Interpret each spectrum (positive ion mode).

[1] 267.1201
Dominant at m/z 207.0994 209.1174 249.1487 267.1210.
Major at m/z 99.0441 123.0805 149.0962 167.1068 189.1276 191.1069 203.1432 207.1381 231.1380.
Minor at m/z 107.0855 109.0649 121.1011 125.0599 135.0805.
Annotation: C12H20NaO5+; most likely C12H20O5 as [M+Na]+. No structure assigned. A better scan would help confirm this. Eluted at 5.4 min.
Peaks: m/z 267.1210 C12H20NaO5+ precursor | m/z 209.1174 C12H17O3+ (loss of H3NaO2) | m/z 207.0994 C10H16NaO3+ (loss of C2H4O2) | m/z 191.1069 C12H15O2+ (loss of H5NaO3) | m/z 167.1068 C10H15O2+ (loss of C2H5NaO3) | m/z 149.0962 C10H13O+ (loss of C2H7NaO4) | m/z 135.0805 C9H11O+ (loss of C3H9NaO4) | m/z 125.0599 C7H9O2+ (loss of C5H11NaO3) | m/z 123.0805 C8H11O+ (loss of C4H9NaO4) | m/z 109.0649 C7H9O+ (loss of C5H11NaO4) | m/z 107.0855 C8H11+ (loss of C4H9NaO5) | m/z 99.0441 C5H7O2+ (loss of C7H13NaO3)

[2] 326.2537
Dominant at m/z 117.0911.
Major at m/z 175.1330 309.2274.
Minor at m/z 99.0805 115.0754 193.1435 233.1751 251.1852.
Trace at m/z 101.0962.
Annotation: [M+NH4]+ of C15H32O6; a weak lead is PPG (5), CC(O)COC(C)COC(C)COC(C)COC(C)CO or something close to it. Eluted at 5.5 min.
Peaks: m/z 309.2274 C15H33O6+ (loss of NH3) | m/z 251.1852 C12H27O5+ (loss of C3H9NO) | m/z 233.1751 C12H25O4+ (loss of C3H11NO2) | m/z 193.1435 C9H21O4+ (loss of C6H15NO2) | m/z 175.1330 C9H19O3+ (loss of C6H17NO3) | m/z 117.0911 C6H13O2+ | m/z 115.0754 C6H11O2+ | m/z 99.0805 C6H11O+
Candidates for C15H32O6 [M+NH4]+, with the chance of each: PPG (5), CC(O)COC(C)COC(C)COC(C)COC(C)CO 0.33 | OCCCOCCCOCCCOCCCOCCCO 0.22 | CC(O)COCC(C)OCC(C)OCC(C)OCC(C)O (in silico) 0.06 | CC(O)COC(C)COCC(C)OCC(C)OCC(C)O 0.04 | CC(O)COCC(C)OC(C)COCC(C)OC(C)CO 0.03 | not listed 0.32

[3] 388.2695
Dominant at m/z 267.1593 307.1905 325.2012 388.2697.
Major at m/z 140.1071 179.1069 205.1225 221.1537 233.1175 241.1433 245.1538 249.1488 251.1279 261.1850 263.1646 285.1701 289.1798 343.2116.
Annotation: Ion formula probably C20H38NO6+. Eluted at 5.6 min.
Peaks: m/z 388.2697 C20H38NO6+ precursor | m/z 343.2116 C18H31O6+ (loss of C2H7N) | m/z 325.2012 C18H29O5+ (loss of C2H9NO) | m/z 307.1905 C18H27O4+ (loss of C2H11NO2) | m/z 289.1798 C18H25O3+ (loss of C2H13NO3) | m/z 285.1701 C15H25O5+ (loss of C5H13NO) | m/z 261.1850 C17H25O2+ (loss of C3H13NO4) | m/z 241.1433 C13H21O4+ (loss of C7H17NO2) | m/z 205.1225 C13H17O2+ (loss of C7H21NO4) | m/z 179.1069 C11H15O2+

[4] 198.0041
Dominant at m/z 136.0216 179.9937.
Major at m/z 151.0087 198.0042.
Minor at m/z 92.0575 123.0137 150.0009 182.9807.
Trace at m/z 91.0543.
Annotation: C8H8NOS2+; most likely C8H7NOS2 as [M+H]+. No structure assigned. Likely class: Benzothiazoles. Eluted at 5.6 min.
Peaks: m/z 198.0042 C8H8NOS2+ precursor | m/z 182.9807 C7H5NOS2+• | m/z 179.9937 C8H6NS2+ (loss of H2O) | m/z 151.0087 C7H5NOS+• | m/z 150.0009 C7H4NOS+ (loss of CH4S) | m/z 136.0216 C7H6NS+ (loss of CH2OS)
Candidates for C8H7NOS2 [M+H]+, with the chance of each: 2-methylsulfinyl-1,3-benzothiazole, CS(=O)c1nc2ccccc2s1 (in silico) 0.21 | not listed 0.79

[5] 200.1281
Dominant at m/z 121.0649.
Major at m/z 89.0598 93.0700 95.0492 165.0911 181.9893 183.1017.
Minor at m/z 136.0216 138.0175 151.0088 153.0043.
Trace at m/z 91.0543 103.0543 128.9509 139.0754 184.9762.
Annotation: [M+NH4]+ of C10H14O3; best candidate, uncertain: 2-(2-phenoxyethoxy)ethanol, OCCOCCOc1ccccc1. Eluted at 5.6 min.
Peaks: m/z 183.1017 C10H15O3+ (loss of NH3) | m/z 165.0911 C10H13O2+ (loss of H2O + NH3) | m/z 121.0649 C8H9O+ (loss of C2H9NO2) | m/z 95.0492 C6H7O+ (loss of C4H11NO2) | m/z 93.0700 C7H9+ (loss of C3H9NO3) | m/z 89.0598 C4H9O2+ (loss of C6H9NO)
Candidates for C10H14O3 [M+NH4]+, with the chance of each: 2-(2-phenoxyethoxy)ethanol, OCCOCCOc1ccccc1 0.65 | not listed 0.35

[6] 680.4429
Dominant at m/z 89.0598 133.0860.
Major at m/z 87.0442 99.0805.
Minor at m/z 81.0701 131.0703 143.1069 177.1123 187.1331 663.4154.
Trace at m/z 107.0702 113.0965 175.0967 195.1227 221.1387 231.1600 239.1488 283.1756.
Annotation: [M+NH4]+ of C30H62O15; a weak lead is OCCOCCOCCOCCOCCOCCOCCCCOCCOCCOCCOCCOCCOCCOCCO or something close to it. Likely class: Organooxygen compounds. Eluted at 5.7 min.
Peaks: m/z 663.4154 C30H63O15+ (loss of NH3) | m/z 187.1331 C10H19O3+ | m/z 177.1123 C8H17O4+ | m/z 143.1069 C8H15O2+ | m/z 133.0860 C6H13O3+ | m/z 131.0703 C6H11O3+ | m/z 99.0805 C6H11O+ | m/z 89.0598 C4H9O2+ | m/z 87.0442 C4H7O2+ | m/z 81.0701 C6H9+
Candidates for C30H62O15 [M+NH4]+, with the chance of each: CCOCCOCCOCCOCCOCCOCCOCCOCCOCCOCCOCCOCCOCCOCCO 0.30 | OCCOCCOCCOCCOCCOCCOCCCCOCCOCCOCCOCCOCCOCCOCCO 0.17 | not listed 0.53

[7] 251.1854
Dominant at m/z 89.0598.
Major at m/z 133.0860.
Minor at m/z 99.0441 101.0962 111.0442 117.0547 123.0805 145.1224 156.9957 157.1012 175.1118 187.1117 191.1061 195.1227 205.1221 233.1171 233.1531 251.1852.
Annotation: [M+H]+ of C12H26O5; a weak lead is Tetraethyleneglycol monobutyl ether, CCCCOCCOCCOCCOCCO or something close to it. Likely class: Organooxygen compounds. Eluted at 5.7 min.
Peaks: m/z 251.1852 C12H27O5+ precursor | m/z 195.1227 C8H19O5+ (loss of C4H8) | m/z 145.1224 C8H17O2+ (loss of C4H10O3) | m/z 133.0860 C6H13O3+ (loss of C6H14O2) | m/z 123.0805 C8H11O+ (loss of C4H16O4) | m/z 117.0547 C5H9O3+ (loss of C7H18O2) | m/z 111.0442 C6H7O2+ (loss of C6H20O3) | m/z 101.0962 C6H13O+ (loss of C6H14O4) | m/z 99.0441 C5H7O2+ (loss of C7H20O3) | m/z 89.0598 C4H9O2+ (loss of C8H18O3)
Candidates for C12H26O5 [M+H]+, with the chance of each: Tetraethyleneglycol monobutyl ether, CCCCOCCOCCOCCOCCO 0.40 | not listed 0.60

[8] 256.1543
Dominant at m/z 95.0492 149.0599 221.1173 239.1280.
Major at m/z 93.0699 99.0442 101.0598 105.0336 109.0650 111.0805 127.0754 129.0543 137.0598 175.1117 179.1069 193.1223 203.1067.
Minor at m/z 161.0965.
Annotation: C13H22NO4+; most likely C13H18O4 as [M+NH4]+. No structure assigned. Eluted at 5.8 min.
Peaks: m/z 239.1280 C13H19O4+ (loss of NH3) | m/z 221.1173 C13H17O3+ (loss of H2O + NH3) | m/z 203.1067 C13H15O2+ (loss of 2 H2O + NH3) | m/z 193.1223 C12H17O2+ (loss of CH5NO2) | m/z 179.1069 C11H15O2+ (loss of C2H7NO2) | m/z 175.1117 C12H15O+ (loss of CH7NO3) | m/z 161.0965 C11H13O+ (loss of C2H9NO3) | m/z 137.0598 C8H9O2+ (loss of C5H13NO2) | m/z 129.0543 C6H9O3+ (loss of C7H13NO) | m/z 127.0754 C7H11O2+ (loss of C6H11NO2) | m/z 111.0805 C7H11O+ (loss of C6H11NO3) | m/z 109.0650 C7H9O+ (loss of C6H13NO3) | m/z 105.0336 C7H5O+ (loss of C6H17NO3) | m/z 101.0598 C5H9O2+ (loss of C8H13NO2) | m/z 99.0442 C5H7O2+ (loss of C8H15NO2) | m/z 95.0492 C6H7O+ (loss of C7H15NO3) | m/z 93.0699 C7H9+ (loss of C6H13NO4)

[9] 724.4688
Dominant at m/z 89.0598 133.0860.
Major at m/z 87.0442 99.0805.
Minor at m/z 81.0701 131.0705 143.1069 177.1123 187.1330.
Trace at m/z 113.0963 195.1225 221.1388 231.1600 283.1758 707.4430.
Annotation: Ion formula probably C32H70NO16+. Eluted at 5.8 min.
Peaks: m/z 187.1330 C10H19O3+ | m/z 177.1123 C8H17O4+ | m/z 143.1069 C8H15O2+ | m/z 133.0860 C6H13O3+ | m/z 131.0705 C6H11O3+ | m/z 99.0805 C6H11O+ | m/z 89.0598 C4H9O2+ | m/z 87.0442 C4H7O2+ | m/z 81.0701 C6H9+
Candidates for C32H66O16 [M+NH4]+, with the chance of each: OCCOCCOCCOCCOCCOCCOCCOCCCCOCCOCCOCCOCCOCCOCCOCCO (in silico) 0.11 | CCOCCOCCOCCOCCOCCOCCOCCOCCOCCOCCOCCOCCOCCOCCOCCO 0.04 | not listed 0.85

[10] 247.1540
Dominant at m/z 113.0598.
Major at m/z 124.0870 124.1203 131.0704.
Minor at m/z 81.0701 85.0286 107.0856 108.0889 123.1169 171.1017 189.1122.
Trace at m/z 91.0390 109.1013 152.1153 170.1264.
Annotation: C12H23O5+; most likely C12H22O5 as [M+H]+. No structure assigned. Eluted at 5.8 min.
Peaks: m/z 189.1122 C9H17O4+ (loss of C3H6O) | m/z 171.1017 C9H15O3+ (loss of C3H8O2) | m/z 131.0704 C6H11O3+ (loss of C6H12O2) | m/z 123.1169 C9H15+ (loss of C3H8O5) | m/z 113.0598 C6H9O2+ (loss of C6H14O3) | m/z 107.0856 C8H11+ (loss of C4H12O5) | m/z 85.0286 C4H5O2+ (loss of C8H18O3) | m/z 81.0701 C6H9+ (loss of C6H14O5)

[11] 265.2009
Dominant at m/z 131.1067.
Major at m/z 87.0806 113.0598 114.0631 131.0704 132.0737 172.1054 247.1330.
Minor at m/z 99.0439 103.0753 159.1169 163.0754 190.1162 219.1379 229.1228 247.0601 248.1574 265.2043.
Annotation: Tentative formulas, best first: C13H29O5+ (score 0.22, explains 43%). Low-mass fragments fit 131.1067 C7H15O2+, 103.0753 C5H11O2+, 87.0806 C5H11O+. Eluted at 5.8 min.

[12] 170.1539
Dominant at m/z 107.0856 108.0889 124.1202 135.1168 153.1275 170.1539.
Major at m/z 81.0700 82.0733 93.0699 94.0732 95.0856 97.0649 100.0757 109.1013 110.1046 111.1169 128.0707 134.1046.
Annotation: C10H20NO+; most likely C10H19NO as [M+H]+. No structure assigned. Eluted at 5.9 min.
Peaks: m/z 170.1539 C10H20NO+ precursor | m/z 153.1275 C10H17O+ (loss of NH3) | m/z 135.1168 C10H15+ (loss of H2O + NH3) | m/z 111.1169 C8H15+ (loss of C2H5NO) | m/z 109.1013 C8H13+ (loss of C2H7NO) | m/z 107.0856 C8H11+ (loss of C2H9NO) | m/z 100.0757 C5H10NO+ (loss of C5H10) | m/z 97.0649 C6H9O+ (loss of C4H11N) | m/z 95.0856 C7H11+ (loss of C3H9NO) | m/z 93.0699 C7H9+ (loss of C3H11NO) | m/z 81.0700 C6H9+ (loss of C4H11NO)

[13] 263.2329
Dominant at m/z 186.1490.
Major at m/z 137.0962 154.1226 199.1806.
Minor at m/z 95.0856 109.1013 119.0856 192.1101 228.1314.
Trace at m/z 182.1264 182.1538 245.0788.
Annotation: Tentative formulas, best first: C13H31N2O3+ (score 0.19, explains 67%). Eluted at 5.9 min.

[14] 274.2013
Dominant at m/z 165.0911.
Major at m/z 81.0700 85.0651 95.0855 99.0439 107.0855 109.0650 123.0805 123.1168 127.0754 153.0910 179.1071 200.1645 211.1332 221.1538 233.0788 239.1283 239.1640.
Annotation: Ion formula probably C14H28NO4+. Eluted at 5.9 min.
Peaks: m/z 239.1640 C14H23O3+ (loss of H2O + NH3) | m/z 221.1538 C14H21O2+ (loss of 2 H2O + NH3) | m/z 211.1332 C12H19O3+ (loss of C2H9NO) | m/z 200.1645 C11H22NO2+ (loss of C3H6O2) | m/z 179.1071 C11H15O2+ (loss of C3H13NO2) | m/z 127.0754 C7H11O2+ (loss of C7H17NO2) | m/z 123.1168 C9H15+ (loss of C5H13NO4) | m/z 123.0805 C8H11O+ (loss of C6H17NO3) | m/z 109.0650 C7H9O+ (loss of C7H19NO3) | m/z 107.0855 C8H11+ (loss of C6H17NO4) | m/z 99.0439 C5H7O2+ (loss of C9H21NO2) | m/z 95.0855 C7H11+ (loss of C7H17NO4) | m/z 85.0651 C5H9O+ (loss of C9H19NO3) | m/z 81.0700 C6H9+ (loss of C8H19NO4)

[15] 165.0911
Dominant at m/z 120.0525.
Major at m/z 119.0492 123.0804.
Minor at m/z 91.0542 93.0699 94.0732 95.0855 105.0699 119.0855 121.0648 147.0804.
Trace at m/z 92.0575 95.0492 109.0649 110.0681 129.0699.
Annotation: C10H13O2+; most likely C10H12O2 as [M+H]+. No structure assigned. Eluted at 6.0 min.

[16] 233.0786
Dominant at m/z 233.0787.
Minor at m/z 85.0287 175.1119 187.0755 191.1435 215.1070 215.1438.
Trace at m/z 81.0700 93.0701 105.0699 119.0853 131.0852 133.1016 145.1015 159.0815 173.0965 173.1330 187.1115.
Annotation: Ion formula probably C11H14NaO4+. A better scan would help confirm this. Eluted at 6.0 min.

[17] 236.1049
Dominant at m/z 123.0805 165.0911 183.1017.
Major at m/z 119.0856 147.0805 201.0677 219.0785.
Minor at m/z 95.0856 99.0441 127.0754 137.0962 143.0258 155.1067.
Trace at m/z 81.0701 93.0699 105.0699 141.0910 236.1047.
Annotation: Composition C10H19ClNO3+; not identified further. Eluted at 6.1 min.
Peaks: m/z 236.1047 C10H19ClNO3+ precursor | m/z 219.0785 C10H16ClO3+ (loss of NH3) | m/z 201.0677 C10H14ClO2+ (loss of H2O + NH3) | m/z 155.1067 C9H15O2+ (loss of CH4ClNO) | m/z 143.0258 C7H8ClO+ (loss of C3H11NO2) | m/z 137.0962 C9H13O+ (loss of CH6ClNO2) | m/z 127.0754 C7H11O2+ (loss of C3H8ClNO) | m/z 123.0805 C8H11O+ (loss of C2H8ClNO2) | m/z 119.0856 C9H11+ (loss of CH8ClNO3) | m/z 99.0441 C5H7O2+ (loss of C5H12ClNO) | m/z 95.0856 C7H11+ (loss of C3H8ClNO3)

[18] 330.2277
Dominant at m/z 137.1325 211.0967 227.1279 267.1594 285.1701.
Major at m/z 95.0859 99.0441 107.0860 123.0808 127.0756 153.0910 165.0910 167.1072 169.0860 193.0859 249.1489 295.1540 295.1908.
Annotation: C17H32NO5+; most likely C17H28O5 as [M+NH4]+. No structure assigned. Eluted at 6.2 min.
Peaks: m/z 295.1908 C17H27O4+ (loss of H2O + NH3) | m/z 285.1701 C15H25O5+ (loss of C2H7N) | m/z 267.1594 C15H23O4+ (loss of C2H9NO) | m/z 249.1489 C15H21O3+ (loss of C2H11NO2) | m/z 227.1279 C12H19O4+ (loss of C5H13NO) | m/z 169.0860 C9H13O3+ (loss of C8H19NO2) | m/z 167.1072 C10H15O2+ (loss of C7H17NO3) | m/z 165.0910 C10H13O2+ (loss of C7H19NO3) | m/z 153.0910 C9H13O2+ (loss of C8H19NO3) | m/z 137.1325 C10H17+ (loss of C7H15NO5) | m/z 127.0756 C7H11O2+ | m/z 123.0808 C8H11O+ | m/z 107.0860 C8H11+ | m/z 99.0441 C5H7O2+ | m/z 95.0859 C7H11+

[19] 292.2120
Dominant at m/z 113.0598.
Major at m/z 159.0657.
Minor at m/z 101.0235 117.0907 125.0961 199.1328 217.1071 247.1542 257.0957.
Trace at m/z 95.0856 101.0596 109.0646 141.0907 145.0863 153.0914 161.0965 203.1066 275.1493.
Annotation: C14H30NO5+; most likely C14H26O5 as [M+NH4]+. No structure assigned. Eluted at 6.3 min.
Peaks: m/z 247.1542 C12H23O5+ (loss of C2H7N) | m/z 199.1328 C11H19O3+ (loss of C3H11NO2) | m/z 159.0657 C7H11O4+ (loss of C7H19NO) | m/z 125.0961 C8H13O+ (loss of C6H17NO4) | m/z 117.0907 C6H13O2+ (loss of C8H17NO3) | m/z 113.0598 C6H9O2+ (loss of C8H21NO3) | m/z 101.0235 C4H5O3+ (loss of C10H25NO2)

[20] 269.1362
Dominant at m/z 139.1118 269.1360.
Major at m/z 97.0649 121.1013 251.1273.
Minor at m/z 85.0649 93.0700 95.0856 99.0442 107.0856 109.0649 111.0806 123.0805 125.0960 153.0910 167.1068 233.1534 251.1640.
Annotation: Ion formula probably C12H22NaO5+. This spectrum alone may not be enough to confirm it. Eluted at 6.3 min.
Peaks: m/z 269.1360 C12H22NaO5+ precursor | m/z 167.1068 C10H15O2+ (loss of C2H7NaO3) | m/z 153.0910 C9H13O2+ (loss of C3H9NaO3) | m/z 139.1118 C9H15O+ (loss of C3H7NaO4) | m/z 125.0960 C8H13O+ (loss of C4H9NaO4) | m/z 123.0805 C8H11O+ (loss of C4H11NaO4) | m/z 111.0806 C7H11O+ (loss of C5H11NaO4) | m/z 109.0649 C7H9O+ (loss of C5H13NaO4) | m/z 107.0856 C8H11+ (loss of C4H11NaO5) | m/z 99.0442 C5H7O2+ (loss of C7H15NaO3) | m/z 97.0649 C6H9O+ (loss of C6H13NaO4) | m/z 95.0856 C7H11+ (loss of C5H11NaO5) | m/z 93.0700 C7H9+ (loss of C5H13NaO5) | m/z 85.0649 C5H9O+ (loss of C7H13NaO4)

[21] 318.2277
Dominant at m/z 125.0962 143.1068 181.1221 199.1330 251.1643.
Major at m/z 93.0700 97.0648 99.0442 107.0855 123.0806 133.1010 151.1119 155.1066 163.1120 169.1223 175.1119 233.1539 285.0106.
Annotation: Ion formula probably C16H32NO5+. Eluted at 6.3 min.
Peaks: m/z 251.1643 C15H23O3+ (loss of CH9NO2) | m/z 233.1539 C15H21O2+ (loss of CH11NO3) | m/z 199.1330 C11H19O3+ (loss of C5H13NO2) | m/z 169.1223 C10H17O2+ (loss of C6H15NO3) | m/z 163.1120 C11H15O+ (loss of C5H17NO4) | m/z 155.1066 C9H15O2+ (loss of C7H17NO3) | m/z 151.1119 C10H15O+ (loss of C6H17NO4) | m/z 143.1068 C8H15O2+ (loss of C8H17NO3) | m/z 133.1010 C10H13+ (loss of C6H19NO5) | m/z 125.0962 C8H13O+ (loss of C8H19NO4) | m/z 123.0806 C8H11O+ (loss of C8H21NO4) | m/z 107.0855 C8H11+ | m/z 99.0442 C5H7O2+ | m/z 97.0648 C6H9O+ | m/z 93.0700 C7H9+

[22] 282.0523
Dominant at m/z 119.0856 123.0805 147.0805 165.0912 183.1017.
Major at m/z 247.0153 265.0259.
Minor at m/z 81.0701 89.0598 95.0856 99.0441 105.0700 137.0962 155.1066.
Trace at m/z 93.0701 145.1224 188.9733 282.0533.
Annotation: Mass differences fit NH3 to 265.0259, H2O + NH3 to 247.0153. Low-mass fragments fit 165.0912 C10H13O2+, 123.0805 C8H11O+, 119.0856 C9H11+, 105.0700 C8H9+, 99.0441 C5H7O2+, 95.0856 C7H11+, 89.0598 C4H9O2+. Eluted at 6.5 min.

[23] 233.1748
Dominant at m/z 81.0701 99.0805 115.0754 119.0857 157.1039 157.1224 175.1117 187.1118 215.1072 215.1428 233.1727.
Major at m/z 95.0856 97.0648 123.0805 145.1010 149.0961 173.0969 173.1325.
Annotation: Composition C12H25O4+; not identified further. A better scan would help confirm this. Eluted at 6.5 min.
Peaks: m/z 233.1727 C12H25O4+ precursor | m/z 157.1224 C9H17O2+ (loss of C3H8O2) | m/z 149.0961 C10H13O+ (loss of C2H12O3) | m/z 145.1010 C11H13+ (loss of CH12O4) | m/z 123.0805 C8H11O+ (loss of C4H14O3) | m/z 119.0857 C9H11+ (loss of C3H14O4) | m/z 115.0754 C6H11O2+ (loss of C6H14O2) | m/z 99.0805 C6H11O+ (loss of C6H14O3) | m/z 97.0648 C6H9O+ (loss of C6H16O3) | m/z 95.0856 C7H11+ (loss of C5H14O4) | m/z 81.0701 C6H9+ (loss of C6H16O4)

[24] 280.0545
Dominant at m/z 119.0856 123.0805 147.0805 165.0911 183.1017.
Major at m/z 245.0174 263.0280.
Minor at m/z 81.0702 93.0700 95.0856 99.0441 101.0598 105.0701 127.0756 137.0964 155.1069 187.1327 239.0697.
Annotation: C10H19BrNO3+; most likely C10H15BrO3 as [M+NH4]+. No structure assigned. Eluted at 6.5 min.
Peaks: m/z 263.0280 C10H16BrO3+ (loss of NH3) | m/z 245.0174 C10H14BrO2+ (loss of H2O + NH3) | m/z 187.1327 C10H19O3+ (loss of BrN) | m/z 155.1069 C9H15O2+ (loss of CH4BrNO) | m/z 147.0805 C10H11O+ (loss of H8BrNO2) | m/z 137.0964 C9H13O+ (loss of CH6BrNO2) | m/z 127.0756 C7H11O2+ (loss of C3H8BrNO) | m/z 123.0805 C8H11O+ (loss of C2H8BrNO2) | m/z 119.0856 C9H11+ (loss of CH8BrNO3) | m/z 105.0701 C8H9+ (loss of C2H10BrNO3) | m/z 101.0598 C5H9O2+ (loss of C5H10BrNO) | m/z 99.0441 C5H7O2+ (loss of C5H12BrNO) | m/z 95.0856 C7H11+ (loss of C3H8BrNO3) | m/z 93.0700 C7H9+ (loss of C3H10BrNO3) | m/z 81.0702 C6H9+ (loss of C4H10BrNO3)

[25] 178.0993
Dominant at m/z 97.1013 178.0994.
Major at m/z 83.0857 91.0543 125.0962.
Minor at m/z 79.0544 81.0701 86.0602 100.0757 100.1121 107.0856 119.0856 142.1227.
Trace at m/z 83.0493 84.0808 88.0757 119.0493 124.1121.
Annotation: [M+H]+ of C8H16ClNO; best candidate, uncertain: 8-chlorooctanamide, NC(=O)CCCCCCCCl. Likely class: Fatty Acyls. Eluted at 6.7 min.
Peaks: m/z 178.0994 C8H17ClNO+ precursor | m/z 142.1227 C8H16NO+ (loss of HCl) | m/z 100.1121 C6H14N+ (loss of C2H3ClO) | m/z 100.0757 C5H10NO+ (loss of C3H7Cl) | m/z 97.1013 C7H13+ (loss of CH4ClNO) | m/z 86.0602 C4H8NO+ (loss of C4H9Cl) | m/z 83.0857 C6H11+ (loss of C2H6ClNO) | m/z 81.0701 C6H9+ (loss of C2H8ClNO) | m/z 79.0544 C6H7+ (loss of C2H10ClNO)
Candidates for C8H16ClNO [M+H]+, with the chance of each: 8-chlorooctanamide, NC(=O)CCCCCCCCl 0.64 | not listed 0.36

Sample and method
Source given for the study: environmental samples
Mass spectrometer: Q Exactive
Study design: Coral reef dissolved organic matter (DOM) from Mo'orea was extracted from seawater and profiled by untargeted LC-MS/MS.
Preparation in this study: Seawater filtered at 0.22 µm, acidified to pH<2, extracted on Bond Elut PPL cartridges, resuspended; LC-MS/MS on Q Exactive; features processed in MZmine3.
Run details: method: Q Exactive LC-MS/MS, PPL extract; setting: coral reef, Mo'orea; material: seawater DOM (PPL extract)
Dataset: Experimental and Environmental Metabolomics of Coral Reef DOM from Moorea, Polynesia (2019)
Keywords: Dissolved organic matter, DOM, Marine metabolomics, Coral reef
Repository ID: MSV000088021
